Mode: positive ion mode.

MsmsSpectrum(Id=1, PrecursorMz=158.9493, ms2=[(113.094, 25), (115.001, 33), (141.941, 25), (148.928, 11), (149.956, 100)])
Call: Likely inorganic or metal-containing ion. It comes off at 18.7 min.

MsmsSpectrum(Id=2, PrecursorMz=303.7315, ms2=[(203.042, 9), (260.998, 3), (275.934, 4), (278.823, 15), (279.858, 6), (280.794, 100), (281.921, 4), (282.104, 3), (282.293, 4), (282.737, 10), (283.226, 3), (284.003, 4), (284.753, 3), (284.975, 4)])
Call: Likely inorganic or metal-containing ion. It comes off at 18.7 min.

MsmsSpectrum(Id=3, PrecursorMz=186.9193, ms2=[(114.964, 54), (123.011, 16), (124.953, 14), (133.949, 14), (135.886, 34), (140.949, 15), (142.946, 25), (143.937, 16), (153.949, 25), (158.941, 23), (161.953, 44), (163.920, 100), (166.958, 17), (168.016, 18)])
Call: Likely inorganic or metal-containing ion. It comes off at 19.3 min.

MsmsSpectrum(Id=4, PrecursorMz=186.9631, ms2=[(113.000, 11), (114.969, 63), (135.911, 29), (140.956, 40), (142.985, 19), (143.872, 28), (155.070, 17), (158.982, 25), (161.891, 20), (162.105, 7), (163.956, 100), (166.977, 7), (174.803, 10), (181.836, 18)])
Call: Likely inorganic or metal-containing ion. It comes off at 19.4 min.

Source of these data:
Sample origin: Fungi
Mass spectrometer: amaZon X
Preparation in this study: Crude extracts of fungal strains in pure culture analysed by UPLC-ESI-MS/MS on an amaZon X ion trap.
Run details: setting: root endosphere isolate; material: crude extract of pure fungal culture; method: UPLC-ESI-MS/MS, amaZon X
Data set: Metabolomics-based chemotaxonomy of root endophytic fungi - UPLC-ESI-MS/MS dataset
